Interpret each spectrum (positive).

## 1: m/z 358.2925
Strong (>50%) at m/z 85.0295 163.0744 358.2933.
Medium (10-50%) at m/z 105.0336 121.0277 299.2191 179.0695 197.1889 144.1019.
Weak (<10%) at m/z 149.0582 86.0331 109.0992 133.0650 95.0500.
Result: Mass differences fit C3H9N to 299.2191. Small ions: 85.0295 C4H5O2+. Retention time: 5.9 min.

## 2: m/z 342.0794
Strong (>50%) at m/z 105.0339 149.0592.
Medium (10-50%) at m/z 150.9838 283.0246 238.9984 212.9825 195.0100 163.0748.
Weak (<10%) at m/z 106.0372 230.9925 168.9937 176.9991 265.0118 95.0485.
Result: Likely calcium adduct ion: CaC17H19N2OCl+. Retention time: 6.0 min.

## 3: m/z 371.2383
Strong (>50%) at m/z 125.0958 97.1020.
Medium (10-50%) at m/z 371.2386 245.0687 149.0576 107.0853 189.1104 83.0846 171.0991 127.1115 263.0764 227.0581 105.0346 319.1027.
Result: Small ions: 97.1020 C7H13+. Retention time: 6.2 min.

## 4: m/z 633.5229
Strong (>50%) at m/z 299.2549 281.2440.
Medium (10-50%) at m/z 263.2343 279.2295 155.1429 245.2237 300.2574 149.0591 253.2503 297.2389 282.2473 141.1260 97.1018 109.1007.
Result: Small ions: 97.1018 C7H13+. Retention time: 6.2 min.

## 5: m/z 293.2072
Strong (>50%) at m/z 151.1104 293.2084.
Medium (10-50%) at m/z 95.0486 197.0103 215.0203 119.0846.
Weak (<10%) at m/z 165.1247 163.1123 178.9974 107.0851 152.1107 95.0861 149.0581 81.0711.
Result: Small ions: 95.0861 C7H11+, 81.0711 C6H9+. Retention time: 6.3 min.

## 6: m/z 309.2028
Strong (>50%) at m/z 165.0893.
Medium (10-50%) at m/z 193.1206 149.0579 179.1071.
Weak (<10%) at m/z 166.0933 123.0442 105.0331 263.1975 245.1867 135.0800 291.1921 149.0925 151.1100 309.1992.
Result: Ranked ion formulas (unconfirmed): C13H29N2O6+ (score 0.40, explains 75%). Retention time: 6.4 min.

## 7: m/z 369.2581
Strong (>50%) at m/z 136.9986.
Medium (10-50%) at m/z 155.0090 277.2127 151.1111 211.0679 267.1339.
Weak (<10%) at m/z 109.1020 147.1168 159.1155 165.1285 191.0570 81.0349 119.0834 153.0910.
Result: Small ions: 109.1020 C8H13+, 81.0349 C5H5O+. Retention time: 6.5 min.

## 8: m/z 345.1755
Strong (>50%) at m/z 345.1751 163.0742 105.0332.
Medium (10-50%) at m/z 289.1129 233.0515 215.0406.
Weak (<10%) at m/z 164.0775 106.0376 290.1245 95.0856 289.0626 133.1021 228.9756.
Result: Mass differences fit C4H8 to 289.1129. Ranked ion formulas (unconfirmed): C18H25N4OS+ (score 0.32, explains 76%). Retention time: 6.5 min.

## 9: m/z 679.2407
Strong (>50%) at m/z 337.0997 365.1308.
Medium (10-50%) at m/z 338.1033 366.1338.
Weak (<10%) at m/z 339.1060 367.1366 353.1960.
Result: Ranked ion formulas (unconfirmed): C36H39O13+ (score 0.21, explains 100%). Retention time: 6.6 min.

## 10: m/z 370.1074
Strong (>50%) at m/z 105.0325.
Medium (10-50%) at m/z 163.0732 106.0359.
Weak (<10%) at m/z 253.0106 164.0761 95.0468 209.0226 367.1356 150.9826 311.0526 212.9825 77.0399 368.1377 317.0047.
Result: Tentative composition C18H21KNO5+. This ion alone may not settle the call. Retention time: 6.8 min.

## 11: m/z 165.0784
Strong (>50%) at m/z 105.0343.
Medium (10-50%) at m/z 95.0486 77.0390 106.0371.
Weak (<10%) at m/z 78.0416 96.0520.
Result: Ranked ion formulas (unconfirmed): C7H9N4O+ (score 0.67, explains 74%). Retention time: 6.8 min.

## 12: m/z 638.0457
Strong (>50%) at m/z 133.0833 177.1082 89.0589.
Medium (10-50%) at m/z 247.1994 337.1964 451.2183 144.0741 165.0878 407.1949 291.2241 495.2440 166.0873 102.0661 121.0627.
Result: Small ions: 102.0661 C3H8N3O+. Retention time: 6.9 min.

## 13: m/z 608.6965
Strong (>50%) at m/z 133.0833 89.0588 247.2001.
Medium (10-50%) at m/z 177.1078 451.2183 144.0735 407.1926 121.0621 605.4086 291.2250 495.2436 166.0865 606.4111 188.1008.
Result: No annotation. Retention time: 6.9 min.

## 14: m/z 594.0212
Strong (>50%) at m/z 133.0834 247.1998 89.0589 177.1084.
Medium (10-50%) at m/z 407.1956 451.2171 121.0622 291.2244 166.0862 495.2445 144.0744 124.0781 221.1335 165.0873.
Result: No confident match or formula. Retention time: 6.9 min.

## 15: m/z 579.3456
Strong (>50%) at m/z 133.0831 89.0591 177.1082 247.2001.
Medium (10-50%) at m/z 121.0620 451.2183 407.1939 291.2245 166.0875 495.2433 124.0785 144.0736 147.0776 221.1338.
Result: Small ions: 89.0591 C4H9O2+. Retention time: 6.9 min.

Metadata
Sample origin: Homo sapiens
Acquired on: maXis
Preparation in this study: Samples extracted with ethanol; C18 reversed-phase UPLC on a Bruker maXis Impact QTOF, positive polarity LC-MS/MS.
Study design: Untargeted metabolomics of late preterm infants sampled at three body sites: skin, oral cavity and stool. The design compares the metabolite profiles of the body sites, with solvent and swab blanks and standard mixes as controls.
Run details: material: feces; method: C18 RP-UPLC maXis Impact positive mode; clinical group: healthy late preterm infant
Repository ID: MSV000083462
